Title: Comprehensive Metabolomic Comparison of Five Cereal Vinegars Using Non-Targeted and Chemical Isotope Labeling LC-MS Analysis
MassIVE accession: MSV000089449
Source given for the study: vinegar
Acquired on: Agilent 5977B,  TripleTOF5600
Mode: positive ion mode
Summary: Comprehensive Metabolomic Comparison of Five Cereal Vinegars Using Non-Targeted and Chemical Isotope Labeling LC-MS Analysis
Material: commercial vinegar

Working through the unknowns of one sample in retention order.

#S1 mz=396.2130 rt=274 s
56.0509 <6> 57.0335 <3> 58.0667 <6> 69.0702 <14>(C5H9+) 70.0668 <9> 74.0611 <26>(C3H8NO+) 86.0981 <98> 101.0699 <6> 120.0765 <17>(C3H10N3O2+) 123.0428 <5> 123.0488 <9> 136.0758 <56>(C8H10NO+) 142.1205 <32> 144.1065 <7> 149.0243 <10>(C8H5O3+) 152.0302 <10> 152.1085 <15> 165.0565 <41> 182.0848 <33>(C12H10N2+•) 187.1418 <74> 190.1050 <16> 197.1304 <9> 215.1386 <91>(C10H19N2O3+) 237.1139 <6> 237.1302 <3> 265.1160 <20> 283.1306 <100>(C13H19N2O5+) 378.1987 <12>
Interpretation: Ion formula probably C19H30N3O6+. This ion alone may not settle the call.

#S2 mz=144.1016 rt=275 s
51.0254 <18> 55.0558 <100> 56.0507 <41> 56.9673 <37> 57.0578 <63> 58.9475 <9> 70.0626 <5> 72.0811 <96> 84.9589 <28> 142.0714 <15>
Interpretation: The ion is C7H14NO2+.

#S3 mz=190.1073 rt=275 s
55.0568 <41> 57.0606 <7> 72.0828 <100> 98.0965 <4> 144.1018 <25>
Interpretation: Ion formula probably C8H16NO4+. This ion alone may not settle the call. Much of the strong signal is not assigned to this ion.

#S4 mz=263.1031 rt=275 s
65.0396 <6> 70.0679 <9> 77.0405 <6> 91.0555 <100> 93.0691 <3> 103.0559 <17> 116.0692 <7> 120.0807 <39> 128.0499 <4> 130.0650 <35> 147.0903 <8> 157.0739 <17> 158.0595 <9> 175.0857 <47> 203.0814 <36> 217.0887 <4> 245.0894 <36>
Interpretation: The ion is C13H15N2O4+. A better scan would help confirm this.

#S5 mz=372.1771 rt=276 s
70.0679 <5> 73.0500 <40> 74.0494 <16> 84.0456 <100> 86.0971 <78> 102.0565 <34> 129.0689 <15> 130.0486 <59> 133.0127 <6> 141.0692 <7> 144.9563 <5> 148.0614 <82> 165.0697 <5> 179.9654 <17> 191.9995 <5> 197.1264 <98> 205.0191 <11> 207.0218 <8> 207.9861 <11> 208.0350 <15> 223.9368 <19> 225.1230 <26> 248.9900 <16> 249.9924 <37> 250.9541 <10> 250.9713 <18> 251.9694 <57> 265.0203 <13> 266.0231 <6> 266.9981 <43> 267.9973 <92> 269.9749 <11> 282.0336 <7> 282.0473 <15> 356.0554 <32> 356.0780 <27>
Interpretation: Ion formula probably C16H26N3O7+. A better scan would help confirm this. Much of the strong signal is not assigned to this ion.

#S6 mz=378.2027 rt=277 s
70.0666 <35> 91.0488 <3> 91.0537 <5>(C7H7+) 119.0533 <4> 136.0769 <22> 169.1341 <7>(C9H17N2O+) 215.1404 <100>(C10H19N2O3+) 233.1180 <3> 233.1315 <7> 261.1294 <7>
Interpretation: Ion formula probably C19H28N3O5+. This ion alone may not settle the call.

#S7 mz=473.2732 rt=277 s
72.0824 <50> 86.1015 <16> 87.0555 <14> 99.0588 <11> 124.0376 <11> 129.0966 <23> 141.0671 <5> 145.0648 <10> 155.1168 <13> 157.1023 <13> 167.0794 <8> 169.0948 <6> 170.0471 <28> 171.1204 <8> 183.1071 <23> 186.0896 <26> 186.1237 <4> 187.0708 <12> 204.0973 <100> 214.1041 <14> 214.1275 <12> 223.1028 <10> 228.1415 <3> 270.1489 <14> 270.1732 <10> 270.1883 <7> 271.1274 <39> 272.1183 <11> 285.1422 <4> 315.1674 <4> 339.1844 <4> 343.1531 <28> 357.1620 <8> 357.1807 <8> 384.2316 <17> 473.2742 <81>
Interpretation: Small ions: 157.1023 C12H13+, 87.0555 C3H7N2O+. Formula: undetermined. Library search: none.

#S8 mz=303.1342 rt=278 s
115.0545 <4>(C9H7+) 140.0505 <5>(C10H6N+) 167.0637 <10> 182.0838 <6> 193.0760 <4>(C13H9N2+) 195.0925 <100>(C13H11N2+) 206.0848 <12>(C14H10N2+•) 207.0927 <13>(C14H11N2+ loss of C2H8O4) 225.1033 <4> 267.1133 <3> 285.1246 <29>(C16H17N2O3+ loss of H2O) 303.1354 <15>(C16H19N2O4+ precursor)
Interpretation: [M+H]+ of C16H18N2O4; best candidate, uncertain: Aspergillspin B, OCC(O)C(O)CC(O)c1nccc2c1[nH]c1ccccc12. Likely class: Harmala alkaloids.
Ranked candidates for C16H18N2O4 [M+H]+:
- Aspergillspin B, OCC(O)C(O)CC(O)c1nccc2c1[nH]c1ccccc12: 0.60
- something else: 0.40

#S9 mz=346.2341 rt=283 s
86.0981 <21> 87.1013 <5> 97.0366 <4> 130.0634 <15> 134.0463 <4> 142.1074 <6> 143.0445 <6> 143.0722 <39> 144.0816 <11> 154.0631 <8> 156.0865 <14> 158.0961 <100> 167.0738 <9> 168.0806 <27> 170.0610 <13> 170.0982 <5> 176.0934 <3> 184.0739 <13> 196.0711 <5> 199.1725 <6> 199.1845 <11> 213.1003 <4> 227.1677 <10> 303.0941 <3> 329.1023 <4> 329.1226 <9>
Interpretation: Small ions: 144.0816 C10H10N+, 143.0445 C5H7N2O3+. Formula: undetermined. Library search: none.

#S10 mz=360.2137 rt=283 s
56.0560 <4> 70.0684 <6> 72.0820 <26> 84.0462 <31> 85.0746 <7> 86.0965 <51>(C5H12N+) 97.0256 <9> 102.0547 <17>(C4H8NO2+) 118.0891 <15> 129.0650 <19> 170.1185 <25>(C9H16NO2+) 181.0504 <10>(C9H9O4+) 197.1290 <71>(C10H17N2O2+) 213.1271 <7>(C15H17O+) 215.1393 <100>(C10H19N2O3+) 243.1440 <22> 247.1401 <19> 257.1885 <8>
Interpretation: Tentatively Glu-Ile-Val, CCC(C)C(NC(=O)C(N)CCC(=O)O)C(=O)NC(C(=O)O)C(C)C or a related isomer (C16H29N3O6, [M+H]+). Likely class: Polypeptides.
Ranked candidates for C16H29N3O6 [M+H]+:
- Glu-Ile-Val, CCC(C)C(NC(=O)C(N)CCC(=O)O)C(=O)NC(C(=O)O)C(C)C: 0.34
- Glu-Leu-Val, CC(C)CC(NC(=O)C(N)CCC(=O)O)C(=O)NC(C(=O)O)C(C)C: 0.09
- something else: 0.57

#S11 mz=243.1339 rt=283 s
56.0511 <5> 72.0509 <3> 84.0451 <100>(C4H6NO+) 84.0842 <6> 86.0975 <77>(C5H12N+) 91.0533 <4> 113.1103 <7> 125.1075 <5>(C7H13N2+) 129.0658 <8>(C5H9N2O2+) 141.0620 <9> 152.1097 <11> 169.0734 <7> 169.0925 <9> 169.1364 <5> 180.1069 <5> 197.1270 <77> 225.1236 <6>(C11H17N2O3+ loss of H2O)
Interpretation: Ion formula probably C11H19N2O4+. This ion alone may not settle the call.

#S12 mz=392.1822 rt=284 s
70.0677 <16> 84.0460 <7> 102.0556 <5>(C4H8NO2+) 103.0555 <7> 116.0709 <31>(C5H10NO2+) 120.0813 <100>(C8H10N+) 149.0233 <10>(C8H5O3+) 150.0275 <4> 186.0899 <16> 204.1057 <5> 214.0818 <3> 227.1028 <14>(C10H15N2O4+) 249.1228 <62>(C13H17N2O3+) 277.1188 <38>(C14H17N2O4+)
Interpretation: [M+H]+ of C19H25N3O6; probably Phe-Glu-Pro, NC(Cc1ccccc1)C(=O)NC(CCC(=O)O)C(=O)N1CCCC1C(=O)O or a near isomer. Likely class: Carboxylic acids and derivatives.
Ranked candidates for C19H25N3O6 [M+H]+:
- Phe-Glu-Pro, NC(Cc1ccccc1)C(=O)NC(CCC(=O)O)C(=O)N1CCCC1C(=O)O: 0.74
- something else: 0.26

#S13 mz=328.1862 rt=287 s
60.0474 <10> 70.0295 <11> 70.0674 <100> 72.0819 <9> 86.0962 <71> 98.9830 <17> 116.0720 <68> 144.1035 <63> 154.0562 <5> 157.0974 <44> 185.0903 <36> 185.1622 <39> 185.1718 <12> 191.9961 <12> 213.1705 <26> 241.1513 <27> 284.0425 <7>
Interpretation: C15H26N3O5+; most likely C15H25N3O5 as [M+H]+. No structure assigned.

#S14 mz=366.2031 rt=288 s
69.0711 <6> 86.0972 <56>(C5H12N+) 103.0533 <7> 120.0809 <100>(C8H10N+) 233.1660 <48>(C14H21N2O+) 235.1076 <13>(C12H15N2O3+) 253.1198 <29>(C12H17N2O4+) 261.1596 <14>(C15H21N2O2+) 348.1931 <7>(C18H26N3O4+ loss of H2O) 366.2023 <5>(C18H28N3O5+ precursor)
Interpretation: Tentatively Phe-Leu-Ser, CC(C)CC(NC(=O)C(N)Cc1ccccc1)C(=O)NC(CO)C(=O)O or a related isomer (C18H27N3O5, [M+H]+). Likely class: Polypeptides.
Ranked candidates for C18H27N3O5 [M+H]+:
- Phe-Ile-Ser, CCC(C)C(NC(=O)C(N)Cc1ccccc1)C(=O)NC(CO)C(=O)O: 0.17
- Phe-Leu-Ser, CC(C)CC(NC(=O)C(N)Cc1ccccc1)C(=O)NC(CO)C(=O)O: 0.17
- Leu-Phe-Ser, CC(C)CC(N)C(=O)NC(Cc1ccccc1)C(=O)NC(CO)C(=O)O: 0.03
- something else: 0.63

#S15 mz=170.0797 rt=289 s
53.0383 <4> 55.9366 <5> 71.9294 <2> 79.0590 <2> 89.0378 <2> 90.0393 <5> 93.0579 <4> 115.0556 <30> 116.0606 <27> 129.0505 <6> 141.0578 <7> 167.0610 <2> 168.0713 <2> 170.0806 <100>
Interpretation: The ion is C11H9N2+. The selected precursor is its M+1 isotope peak.

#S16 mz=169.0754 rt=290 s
63.0264 <4> 65.0412 <3> 89.0401 <8> 113.0410 <3> 114.0467 <5>(C9H6+•) 115.0546 <49>(C9H7+ loss of C2H2N2) 140.0502 <10>(C10H6N+ loss of CH3N) 141.0559 <6> 142.0656 <8>(C10H8N+ loss of HCN) 167.0622 <5> 169.0758 <100>(C11H9N2+ precursor)
Interpretation: Ion formula probably C11H9N2+. The call may need more than this one scan.
Ranked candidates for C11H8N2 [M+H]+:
- Norharman, c1ccc2c(c1)[nH]c1cnccc12: 0.30
- 5-Carboline, c1ccc2c(c1)[nH]c1ccncc12: 0.03
- something else: 0.67
